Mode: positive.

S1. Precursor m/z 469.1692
76.1040:47 82.8787:50 110.8588:43 203.1799:60[C15H23+] 231.1748:84[C16H23O+] 259.0975:174 277.1075:113[C15H17O5+] 383.1650:72 387.1322:51 405.3163:99 425.1784:495[C19H30NaO9+ (CO2 lost)] 451.3209:198 469.1684:999[C20H30NaO11+ precursor]
Result: Likely formula C20H30O11 ([M+Na]+, ion C20H30NaO11+). A better scan would help confirm this. RT = 6.0 min

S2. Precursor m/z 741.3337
97.0288:341[C5H5O2+] 139.1729:42 141.0253:42 149.0965:57[C10H13O+] 167.0340:399[C8H7O4+] 184.0966:43 191.1428:92[C13H19O+] 209.1534:125[C13H21O2+] 221.0808:999[C12H13O4+] 267.2172:43 289.1059:295[C16H17O5+] 317.1022:110[C17H17O6+] 335.1110:310 353.1242:87[C17H21O8+]
Result: Tentative composition C36H53O16+. RT = 5.6 min

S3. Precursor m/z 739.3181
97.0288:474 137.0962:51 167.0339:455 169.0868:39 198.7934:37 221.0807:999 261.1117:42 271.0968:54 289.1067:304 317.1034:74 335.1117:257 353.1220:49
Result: Ranked ion formulas (unconfirmed): C36H51O16+ (score 0.88, explains 92%). Top candidate: [M+H]+ of C36H50O16. Under C36H51O16+: fragment formulas: 353.1220 C17H21O8+, 335.1117 C17H19O7+, 317.1034 C17H17O6+, 289.1067 C16H17O5+, 271.0968 C16H15O4+, 261.1117 C15H17O4+, 221.0807 C12H13O4+, 167.0339 C8H7O4+, 137.0962 C9H13O+, 97.0288 C5H5O2+. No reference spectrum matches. RT = 5.6 min

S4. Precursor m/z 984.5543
84.0451:24 126.0552:125[C6H8NO2+] 138.0549:360[C7H8NO2+] 144.0660:61[C6H10NO3+] 168.0655:275[C8H10NO3+] 186.0761:415[C8H12NO4+] 191.1792:26 201.1643:23 203.1795:31 204.0867:999[C8H14NO5+] 205.1950:38 222.0978:75[C8H16NO6+] 366.1392:260[C14H24NO10+] 439.3548:37
Result: Tentatively CC(=O)NC1C(OC2CCC3(C)C(CCC4(C)C3CC=C3C5CC(C)(C)CCC5(C(=O)O)CCC34C)C2(C)C)OC(CO)C(OC2OC(CO)C(O)C(O)C2O)C1OC1OC(CO)C(O)C(O)C1O or a related isomer (C50H81NO18, [M+H]+). Class: Prenol lipids. RT = 5.9 min

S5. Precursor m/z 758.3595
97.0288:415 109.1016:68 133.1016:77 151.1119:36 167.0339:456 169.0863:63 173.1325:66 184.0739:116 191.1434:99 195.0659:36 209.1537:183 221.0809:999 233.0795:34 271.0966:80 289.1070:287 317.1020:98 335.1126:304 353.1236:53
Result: Ranked ion formulas (unconfirmed): C36H56NO16+ (score 0.75, explains 97%). Top candidate: [M+NH4]+ of C36H52O16. Under C36H56NO16+: assigned ions: 353.1236 C17H21O8+, 335.1126 C17H19O7+, 317.1020 C17H17O6+, 289.1070 C16H17O5+, 271.0966 C16H15O4+, 221.0809 C12H13O4+, 209.1537 C13H21O2+, 191.1434 C13H19O+, 173.1325 C13H17+, 169.0863 C9H13O3+, 167.0339 C8H7O4+, 133.1016 C10H13+, 109.1016 C8H13+, 97.0288 C5H5O2+. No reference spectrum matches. RT = 5.5 min

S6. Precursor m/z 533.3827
95.0861:195[C7H11+] 107.0858:235[C8H11+] 109.1016:405[C8H13+] 125.0964:420[C8H13O+] 127.1120:376[C8H15O+] 133.1012:211[C10H13+] 143.1066:999[C8H15O2+] 145.1014:187[C11H13+] 159.1167:263[C12H15+] 173.1325:196[C13H17+] 201.1638:354[C15H21+] 219.1738:208[C15H23O+] 351.2679:283 419.3307:579[C30H43O+] 437.3409:918[C30H45O2+ (C2H8O4 lost)] 455.3518:341[C30H47O3+ (C2H6O3 lost)] 491.3731:201[C30H51O5+ (C2H2O lost)] 533.3795:236[C32H53O6+ precursor]
Result: Likely formula C32H52O6 ([M+H]+, ion C32H53O6+). RT = 7.6 min

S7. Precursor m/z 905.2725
121.0649:101[C8H9O+] 145.1013:80[C11H13+] 159.1168:88[C12H15+] 173.0965:93[C12H13O+] 187.1120:276[C13H15O+] 197.0964:71[C14H13O+] 205.1221:33 215.1069:319[C14H15O2+] 233.1179:50[C14H17O3+] 261.0391:27 285.0410:33 289.1436:264[C17H21O4+] 303.0497:999[C15H11O7+] 307.1541:124[C17H23O5+] 327.0500:32 423.0941:35 483.1867:155[C23H31O11+] 675.7644:26
Result: Tentative composition C42H49O22+. Class: Flavonoids. RT = 5.5 min

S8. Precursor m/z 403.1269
57.0705:20 87.0810:132[C5H11O+] 95.0599:22 101.0292:18 101.9446:20 123.0443:53[C7H7O2+] 165.0547:36[C9H9O3+] 177.0549:29[C10H9O3+] 181.0733:48[C10H10N2Na+] 199.0365:49[C10H8NaO3+] 210.0526:63[C11H9NNaO2+] 217.1732:20 227.0790:563[C11H12N2NaO2+] 235.0964:55[C13H15O4+] 239.0482:22 329.0979:25 331.2083:151 403.1264:999[C21H20N2NaO5+ precursor]
Result: [M+Na]+ of C21H20N2O5; probably COc1cc(C=CC(=O)NC(Cc2c[nH]c3ccccc23)C(=O)O)ccc1O or a near isomer. Class: Carboxylic acids and derivatives. RT = 5.7 min.
Possible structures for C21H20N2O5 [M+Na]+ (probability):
- 0.21 COc1cc(C=CC(=O)NC(Cc2c[nH]c3ccccc23)C(=O)O)ccc1O
- 0.04 COc1ccc(C=CC(=O)NC(Cc2c[nH]c3ccccc23)C(=O)O)cc1O (in silico)
- 0.75 something else

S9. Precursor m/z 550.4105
83.0861:35 107.0863:40 159.1018:44[C8H15O3+] 193.1223:41[C12H17O2+] 245.1899:108[C17H25O+] 329.2477:66[C22H33O2+] 367.2609:36 393.2765:41 411.2898:66 429.3024:147 433.3130:61 451.3187:108 469.3311:318[C30H45O4+ (C2H11NO2 lost)] 487.3418:999[C30H47O5+ (C2H9NO lost)] 487.4125:50 505.3499:112 548.5548:35 550.4124:40[C32H56NO6+ precursor]
Result: Tentative composition C32H56NO6+. RT = 7.2 min

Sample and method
Organism or sample type: Coffea arabica
Mass spectrometer: Orbitrap Fusion
Material: leaf
Setting: botanical garden, adult live plants
Dataset: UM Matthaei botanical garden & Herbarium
